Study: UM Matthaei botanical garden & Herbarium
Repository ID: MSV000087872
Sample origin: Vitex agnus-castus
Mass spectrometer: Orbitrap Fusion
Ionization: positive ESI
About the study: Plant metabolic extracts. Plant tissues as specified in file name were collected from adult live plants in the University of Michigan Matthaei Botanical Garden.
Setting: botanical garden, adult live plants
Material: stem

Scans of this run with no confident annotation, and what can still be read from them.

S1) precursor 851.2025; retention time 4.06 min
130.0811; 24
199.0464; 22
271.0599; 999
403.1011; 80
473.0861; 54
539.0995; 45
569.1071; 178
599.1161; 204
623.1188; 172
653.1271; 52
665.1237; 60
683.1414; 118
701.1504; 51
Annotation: C41H39O20+; most likely C41H38O20 as [M+H]+. No structure assigned.
Annotated peaks: m/z 271.0599 C15H11O5+; m/z 403.1011 C20H19O9+; m/z 473.0861 C26H17O9+; m/z 539.0995 C30H19O10+; m/z 569.1071 C31H21O11+; m/z 599.1161 C32H23O12+; m/z 623.1188 C34H23O12+; m/z 653.1271 C35H25O13+; m/z 683.1414 C36H27O14+; m/z 701.1504 C36H29O15+

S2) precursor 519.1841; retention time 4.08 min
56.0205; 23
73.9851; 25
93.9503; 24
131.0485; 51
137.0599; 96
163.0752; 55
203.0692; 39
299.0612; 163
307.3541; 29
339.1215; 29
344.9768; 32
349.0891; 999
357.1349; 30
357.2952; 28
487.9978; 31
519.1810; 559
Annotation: Best ion formula, uncertain: C24H32NaO11+.
Annotated peaks: m/z 131.0485 C9H7O+; m/z 137.0599 C8H9O2+; m/z 163.0752 C10H11O2+; m/z 299.0612 C9H15O11+; m/z 349.0891 C15H18NaO8+; m/z 519.1810 C24H32NaO11+ (precursor)

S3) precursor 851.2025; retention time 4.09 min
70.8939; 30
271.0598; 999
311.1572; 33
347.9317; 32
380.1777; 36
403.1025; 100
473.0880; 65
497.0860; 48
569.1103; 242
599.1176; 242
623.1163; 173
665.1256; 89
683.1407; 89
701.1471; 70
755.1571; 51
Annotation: C41H39O20+; most likely C41H38O20 as [M+H]+. No structure assigned.
Annotated peaks: m/z 271.0598 C15H11O5+; m/z 403.1025 C20H19O9+; m/z 473.0880 C26H17O9+; m/z 497.0860 C28H17O9+; m/z 569.1103 C31H21O11+; m/z 599.1176 C32H23O12+; m/z 623.1163 C34H23O12+; m/z 683.1407 C36H27O14+; m/z 701.1471 C36H29O15+

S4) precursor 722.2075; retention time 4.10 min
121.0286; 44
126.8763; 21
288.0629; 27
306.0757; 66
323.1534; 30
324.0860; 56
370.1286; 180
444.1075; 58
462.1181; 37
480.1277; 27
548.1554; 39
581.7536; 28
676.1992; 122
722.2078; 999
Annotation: Formula candidates: C31H36N3O17+, score 0.10.

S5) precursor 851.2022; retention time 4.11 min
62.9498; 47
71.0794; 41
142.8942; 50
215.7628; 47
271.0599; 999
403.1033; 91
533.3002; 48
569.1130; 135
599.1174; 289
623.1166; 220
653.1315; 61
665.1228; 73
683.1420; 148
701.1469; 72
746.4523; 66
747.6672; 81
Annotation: C41H39O20+; most likely C41H38O20 as [M+H]+. No structure assigned.
Annotated peaks: m/z 271.0599 C15H11O5+; m/z 403.1033 C20H19O9+; m/z 569.1130 C24H25O16+; m/z 599.1174 C32H23O12+; m/z 623.1166 C34H23O12+; m/z 653.1315 C35H25O13+; m/z 683.1420 C36H27O14+

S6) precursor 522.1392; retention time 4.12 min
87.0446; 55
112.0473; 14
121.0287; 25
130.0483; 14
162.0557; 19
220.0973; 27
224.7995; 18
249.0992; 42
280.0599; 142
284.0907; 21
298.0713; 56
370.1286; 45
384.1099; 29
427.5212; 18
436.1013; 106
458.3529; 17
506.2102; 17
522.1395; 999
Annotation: Formula candidates: C27H24NO10+, score 0.68. Assuming C27H24NO10+: fragment formulas: 436.1013 C23H18NO8+, 384.1099 C20H18NO7+, 370.1286 C20H20NO6+, 298.0713 C16H12NO5+, 284.0907 C16H14NO4+, 280.0599 C16H10NO4+, 220.0973 C12H14NO3+, 162.0557 C9H8NO2+, 121.0287 C7H5O2+, 87.0446 C4H7O2+.

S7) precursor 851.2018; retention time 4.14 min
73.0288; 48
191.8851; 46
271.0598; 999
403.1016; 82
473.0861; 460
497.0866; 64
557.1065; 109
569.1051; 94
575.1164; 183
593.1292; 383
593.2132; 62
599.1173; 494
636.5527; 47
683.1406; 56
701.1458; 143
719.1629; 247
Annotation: C41H39O20+; most likely C41H38O20 as [M+H]+. No structure assigned. This scan alone may not settle the call.
Annotated peaks: m/z 73.0288 C3H5O2+; m/z 271.0598 C15H11O5+; m/z 403.1016 C20H19O9+; m/z 473.0861 C26H17O9+; m/z 497.0866 C28H17O9+; m/z 557.1065 C30H21O11+; m/z 575.1164 C30H23O12+; m/z 593.1292 C30H25O13+; m/z 599.1173 C32H23O12+; m/z 683.1406 C36H27O14+; m/z 719.1629 C36H31O16+

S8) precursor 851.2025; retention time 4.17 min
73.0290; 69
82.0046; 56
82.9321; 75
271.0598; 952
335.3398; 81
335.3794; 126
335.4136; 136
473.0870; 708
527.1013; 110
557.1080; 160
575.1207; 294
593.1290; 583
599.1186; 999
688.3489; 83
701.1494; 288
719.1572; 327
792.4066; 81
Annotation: C41H39O20+; most likely C41H38O20 as [M+H]+. No structure assigned. This scan alone may not settle the call.
Annotated peaks: m/z 73.0290 C3H5O2+; m/z 271.0598 C15H11O5+; m/z 473.0870 C26H17O9+; m/z 527.1013 C22H23O15+; m/z 557.1080 C30H21O11+; m/z 575.1207 C30H23O12+; m/z 593.1290 C30H25O13+; m/z 599.1186 C32H23O12+; m/z 701.1494 C36H29O15+
